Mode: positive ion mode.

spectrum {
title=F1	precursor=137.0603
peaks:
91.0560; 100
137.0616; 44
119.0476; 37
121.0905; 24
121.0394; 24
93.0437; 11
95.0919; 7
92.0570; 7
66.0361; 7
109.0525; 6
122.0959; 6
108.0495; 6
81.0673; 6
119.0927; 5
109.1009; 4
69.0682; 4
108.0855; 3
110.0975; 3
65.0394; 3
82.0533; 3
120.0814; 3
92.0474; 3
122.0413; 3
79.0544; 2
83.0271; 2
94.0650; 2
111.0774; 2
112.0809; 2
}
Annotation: The ion is C8H9O2+. May be an in-source fragment. Energy setting: 4.

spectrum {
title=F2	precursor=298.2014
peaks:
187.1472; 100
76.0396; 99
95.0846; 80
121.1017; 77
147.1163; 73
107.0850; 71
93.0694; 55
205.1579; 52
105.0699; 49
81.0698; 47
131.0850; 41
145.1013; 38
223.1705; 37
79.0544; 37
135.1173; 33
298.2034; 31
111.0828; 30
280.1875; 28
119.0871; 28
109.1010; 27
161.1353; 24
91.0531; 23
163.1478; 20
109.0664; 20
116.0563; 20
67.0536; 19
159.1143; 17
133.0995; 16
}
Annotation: Losses from the precursor: C2H5NO2 to 223.1705. Fragments with one fitting formula: 135.1173 C10H15+, 121.1017 C9H13+, 109.1010 C8H13+, 105.0699 C8H9+, 81.0698 C6H9+, 79.0544 C6H7+, 76.0396 C2H6NO2+. Formula: undetermined. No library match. Energy setting: 4.

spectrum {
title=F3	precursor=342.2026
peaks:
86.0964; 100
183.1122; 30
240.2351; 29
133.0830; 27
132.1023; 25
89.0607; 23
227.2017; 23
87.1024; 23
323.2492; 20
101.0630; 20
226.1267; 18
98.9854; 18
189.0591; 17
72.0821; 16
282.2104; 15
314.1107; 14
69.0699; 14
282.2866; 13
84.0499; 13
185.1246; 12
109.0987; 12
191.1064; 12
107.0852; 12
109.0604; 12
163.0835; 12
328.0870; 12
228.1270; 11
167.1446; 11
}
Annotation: Best ion formula, uncertain: C16H28N3O5+. Energy setting: 4.

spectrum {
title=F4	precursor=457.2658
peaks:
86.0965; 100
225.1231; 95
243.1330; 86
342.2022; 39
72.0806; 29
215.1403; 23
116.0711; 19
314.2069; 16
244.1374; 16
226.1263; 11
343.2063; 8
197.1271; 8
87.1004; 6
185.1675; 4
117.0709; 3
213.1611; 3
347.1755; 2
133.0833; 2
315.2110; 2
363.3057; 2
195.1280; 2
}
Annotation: Best ion formula, uncertain: C21H37N4O7+. Confidence 0.78. Energy setting: 4.
Peak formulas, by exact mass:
72.0806 C4H10N+
86.0965 C5H12N+
116.0711 C5H10NO2+
215.1403 C10H19N2O3+
225.1231 C11H17N2O3+
314.2069 C15H28N3O4+ loss of C6H9NO3
342.2022 C16H28N3O5+ loss of C5H9NO2

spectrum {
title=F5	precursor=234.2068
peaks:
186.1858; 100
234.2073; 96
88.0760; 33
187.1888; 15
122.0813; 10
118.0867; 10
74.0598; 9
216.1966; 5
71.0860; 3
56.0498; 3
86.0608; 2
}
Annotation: [M+H]+ of C12H27NO3; best candidate, uncertain: N,N-bis(2-hydroxyethyl)octan-1-amine oxide, CCCCCCCC[N+]([O-])(CCO)CCO. Confidence 0.53. Energy setting: 4.
Peak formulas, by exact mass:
74.0598 C3H8NO+ loss of C9H20O2
88.0760 C4H10NO+ loss of C8H18O2
118.0867 C5H12NO2+ loss of C7H16O
122.0813 C4H12NO3+ loss of C8H16
186.1858 C11H24NO+ loss of CH4O2
216.1966 C12H26NO2+ loss of H2O
234.2073 precursor
Possible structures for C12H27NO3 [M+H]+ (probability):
N,N-bis(2-hydroxyethyl)octan-1-amine oxide, CCCCCCCC[N+]([O-])(CCO)CCO (0.53)
CCCCC(CC)C[N+]([O-])(CCO)CCO (in silico) (0.04)
something else (0.43)

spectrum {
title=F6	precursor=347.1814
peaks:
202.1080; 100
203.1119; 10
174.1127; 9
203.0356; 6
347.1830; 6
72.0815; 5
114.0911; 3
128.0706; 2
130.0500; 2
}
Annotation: Ranked ion formulas (unconfirmed): C15H27N2O7+ (score 0.52, explains 75%). If right, neutral C15H26N2O7, [M+H]+. Assuming C15H27N2O7+: main product ions: 202.1080 C9H16NO4+, 174.1127 C8H16NO3+, 72.0815 C4H10N+. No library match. Energy setting: 4.

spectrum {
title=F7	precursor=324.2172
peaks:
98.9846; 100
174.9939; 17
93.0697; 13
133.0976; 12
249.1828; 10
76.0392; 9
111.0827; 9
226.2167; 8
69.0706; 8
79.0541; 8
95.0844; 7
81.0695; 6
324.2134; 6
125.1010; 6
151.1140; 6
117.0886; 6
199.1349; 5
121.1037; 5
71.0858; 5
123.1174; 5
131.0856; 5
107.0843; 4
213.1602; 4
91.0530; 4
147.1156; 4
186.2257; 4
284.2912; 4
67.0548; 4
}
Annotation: Best ion formula, uncertain: C18H30NO4+. Much of the strong signal is not assigned to this ion. Energy setting: 4.

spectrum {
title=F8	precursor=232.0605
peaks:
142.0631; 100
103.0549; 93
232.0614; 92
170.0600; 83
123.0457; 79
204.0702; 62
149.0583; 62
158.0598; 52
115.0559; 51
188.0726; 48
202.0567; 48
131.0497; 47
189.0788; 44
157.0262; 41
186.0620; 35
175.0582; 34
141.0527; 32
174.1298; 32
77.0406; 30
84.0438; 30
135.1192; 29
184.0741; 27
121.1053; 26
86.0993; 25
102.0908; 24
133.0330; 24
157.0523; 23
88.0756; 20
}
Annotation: C12H10NO4+; most likely C12H9NO4 as [M+H]+. No structure assigned. Much of the strong signal is not assigned to this ion. Energy setting: 4.

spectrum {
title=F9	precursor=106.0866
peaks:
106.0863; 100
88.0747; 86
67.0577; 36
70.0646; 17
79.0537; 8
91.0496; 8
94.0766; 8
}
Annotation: C4H12NO2+; most likely C4H11NO2 as [M+H]+. No structure assigned. Energy setting: 4.

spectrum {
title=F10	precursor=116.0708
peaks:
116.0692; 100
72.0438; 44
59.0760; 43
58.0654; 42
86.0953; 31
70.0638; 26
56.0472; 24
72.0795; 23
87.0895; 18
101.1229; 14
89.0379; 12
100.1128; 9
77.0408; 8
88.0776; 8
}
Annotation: C5H10NO2+; most likely C5H9NO2 as [M+H]+. No structure assigned. Energy setting: 4.

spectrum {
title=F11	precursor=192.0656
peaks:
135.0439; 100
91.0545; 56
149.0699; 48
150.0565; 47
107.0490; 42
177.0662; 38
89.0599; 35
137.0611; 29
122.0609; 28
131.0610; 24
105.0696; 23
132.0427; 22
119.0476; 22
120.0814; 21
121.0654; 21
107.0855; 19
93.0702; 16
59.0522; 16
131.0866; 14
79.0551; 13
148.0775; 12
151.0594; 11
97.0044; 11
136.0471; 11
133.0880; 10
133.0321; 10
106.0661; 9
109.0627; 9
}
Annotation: Best ion formula, uncertain: C10H10NO3+. Energy setting: 4.

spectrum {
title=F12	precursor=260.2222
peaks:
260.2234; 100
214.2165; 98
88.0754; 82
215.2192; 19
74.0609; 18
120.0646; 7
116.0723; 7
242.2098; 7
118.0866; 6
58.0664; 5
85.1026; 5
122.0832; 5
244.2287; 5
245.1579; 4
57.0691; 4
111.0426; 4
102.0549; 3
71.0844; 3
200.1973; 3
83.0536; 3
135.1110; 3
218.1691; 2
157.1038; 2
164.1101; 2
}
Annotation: Losses from the precursor: CH2O2 to 214.2165. Ranked ion formulas (unconfirmed): C14H30NO3+ (score 0.93, explains 48%). If right, neutral C14H29NO3, [M+H]+. Assuming C14H30NO3+: fragment formulas: 214.2165 C13H28NO+, 118.0866 C5H12NO2+, 88.0754 C4H10NO+, 74.0609 C3H8NO+, 57.0691 C4H9+. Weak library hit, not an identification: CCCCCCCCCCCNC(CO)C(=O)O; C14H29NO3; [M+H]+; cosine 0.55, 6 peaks. Energy setting: 4.

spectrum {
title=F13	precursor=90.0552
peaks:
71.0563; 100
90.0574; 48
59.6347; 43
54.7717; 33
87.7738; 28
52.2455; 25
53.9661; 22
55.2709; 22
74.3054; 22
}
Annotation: The ion is C3H8NO2+. May be an in-source fragment. Much of the strong signal is not assigned to this ion. Energy setting: 4.

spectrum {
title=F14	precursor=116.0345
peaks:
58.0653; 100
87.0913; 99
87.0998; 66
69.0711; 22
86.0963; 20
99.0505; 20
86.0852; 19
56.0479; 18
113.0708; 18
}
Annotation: Best ion formula, uncertain: C4H6NO3+. May be an in-source fragment. Energy setting: 4.

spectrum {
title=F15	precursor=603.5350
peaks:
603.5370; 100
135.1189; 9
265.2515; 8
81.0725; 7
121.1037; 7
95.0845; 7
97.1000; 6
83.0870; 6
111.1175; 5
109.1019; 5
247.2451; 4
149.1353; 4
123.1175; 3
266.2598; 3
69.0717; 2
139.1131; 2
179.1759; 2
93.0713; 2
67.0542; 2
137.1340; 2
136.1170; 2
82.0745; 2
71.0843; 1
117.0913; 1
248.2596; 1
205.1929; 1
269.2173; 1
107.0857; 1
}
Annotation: Best ion formula, uncertain: C39H71O4+. Energy setting: 4.
